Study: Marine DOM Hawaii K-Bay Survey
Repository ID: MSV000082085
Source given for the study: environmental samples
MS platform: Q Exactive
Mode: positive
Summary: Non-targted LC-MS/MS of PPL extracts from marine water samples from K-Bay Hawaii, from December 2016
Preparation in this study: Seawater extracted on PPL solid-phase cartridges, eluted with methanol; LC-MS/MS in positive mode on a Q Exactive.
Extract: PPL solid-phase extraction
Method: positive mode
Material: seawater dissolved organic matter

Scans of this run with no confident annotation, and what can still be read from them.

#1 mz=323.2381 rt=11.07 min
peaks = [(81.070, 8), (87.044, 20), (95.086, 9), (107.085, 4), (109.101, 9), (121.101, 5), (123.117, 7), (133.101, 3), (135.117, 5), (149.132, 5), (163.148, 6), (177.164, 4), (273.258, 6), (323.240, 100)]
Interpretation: By mass alone: 163.148 C12H19+, 149.132 C11H17+, 135.117 C10H15+, 133.101 C10H13+, 123.117 C9H15+, 121.101 C9H13+, 109.101 C8H13+, 107.085 C8H11+, 95.086 C7H11+, 87.044 C4H7O2+, 81.070 C6H9+. No formula scored well. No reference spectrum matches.

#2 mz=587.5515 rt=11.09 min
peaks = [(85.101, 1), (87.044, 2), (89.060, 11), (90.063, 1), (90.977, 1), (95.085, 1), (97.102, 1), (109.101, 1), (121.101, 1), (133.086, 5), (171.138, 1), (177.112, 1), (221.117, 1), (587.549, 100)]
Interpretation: Likely formula C36H72N2O2 ([M+Na]+, ion C36H72N2NaO2+). Another ion of the same compound would help confirm this.
Fragment ions: 85.101 C6H13+; 87.044 C4H7O2+; 95.085 C7H11+; 97.102 C7H13+; 109.101 C8H13+; 121.101 C9H13+; 171.138 C10H19O2+; 587.549 precursor

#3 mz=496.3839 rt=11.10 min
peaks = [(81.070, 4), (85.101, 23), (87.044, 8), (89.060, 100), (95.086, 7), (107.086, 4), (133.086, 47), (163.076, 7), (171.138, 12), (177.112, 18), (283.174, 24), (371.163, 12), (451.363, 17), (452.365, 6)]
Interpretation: Likely formula C25H50O8 ([M+NH4]+, ion C25H54NO8+).
Fragment ions: 81.070 C6H9+; 85.101 C6H13+; 87.044 C4H7O2+; 89.060 C4H9O2+; 95.086 C7H11+; 107.086 C8H11+; 133.086 C6H13O3+; 163.076 C10H11O2+; 171.138 C10H19O2+; 177.112 C8H17O4+; 283.174 C12H27O7+; 451.363 C24H51O7+ (CH3NO lost)
Possible structures for C25H50O8 [M+NH4]+ (probability): 16% CCCCCCCCCCCCOCCOCCOCCOCCOCCOCCOC=O (in silico); 84% none of these

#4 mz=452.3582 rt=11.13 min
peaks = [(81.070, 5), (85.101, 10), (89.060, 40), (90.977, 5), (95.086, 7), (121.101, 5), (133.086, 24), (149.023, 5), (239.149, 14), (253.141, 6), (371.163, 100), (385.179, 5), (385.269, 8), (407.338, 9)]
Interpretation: Likely formula C23H46O7 ([M+NH4]+, ion C23H50NO7+). Some main peaks are unassigned, so the spectrum may be mixed.

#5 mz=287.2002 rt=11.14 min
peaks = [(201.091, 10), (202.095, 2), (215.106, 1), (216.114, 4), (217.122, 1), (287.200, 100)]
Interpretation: Likely formula C19H26O2 ([M+H]+, ion C19H27O2+).
Fragment ions: 201.091 C13H13O2+ (C6H14 lost); 215.106 C14H15O2+ (C5H12 lost); 216.114 C14H16O2+•; 217.122 C14H17O2+ (C5H10 lost); 287.200 precursor

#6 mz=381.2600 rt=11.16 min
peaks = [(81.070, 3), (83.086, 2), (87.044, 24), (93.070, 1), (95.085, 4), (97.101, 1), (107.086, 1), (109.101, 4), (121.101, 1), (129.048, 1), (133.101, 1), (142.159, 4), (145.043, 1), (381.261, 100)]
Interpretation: By mass alone: 142.159 C9H20N+, 133.101 C10H13+, 121.101 C9H13+, 109.101 C8H13+, 107.086 C8H11+, 97.101 C7H13+, 95.085 C7H11+, 93.070 C7H9+, 87.044 C4H7O2+, 83.086 C6H11+, 81.070 C6H9+. Formula candidates: C18H41N2O2S2+ 0.18. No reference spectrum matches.

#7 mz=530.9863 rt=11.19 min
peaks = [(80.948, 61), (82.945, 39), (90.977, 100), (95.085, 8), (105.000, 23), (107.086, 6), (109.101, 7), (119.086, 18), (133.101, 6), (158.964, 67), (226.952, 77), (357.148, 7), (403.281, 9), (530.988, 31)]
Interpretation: By mass alone: 133.101 C10H13+, 119.086 C9H11+, 109.101 C8H13+, 107.086 C8H11+, 95.085 C7H11+. No formula scored well. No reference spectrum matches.

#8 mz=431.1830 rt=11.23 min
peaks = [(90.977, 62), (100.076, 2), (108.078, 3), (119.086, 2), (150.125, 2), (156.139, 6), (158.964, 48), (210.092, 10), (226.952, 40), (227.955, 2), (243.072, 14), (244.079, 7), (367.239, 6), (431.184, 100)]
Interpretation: Ion formula probably C18H36N2NaO2S3+. Another ion of the same compound would help confirm this.
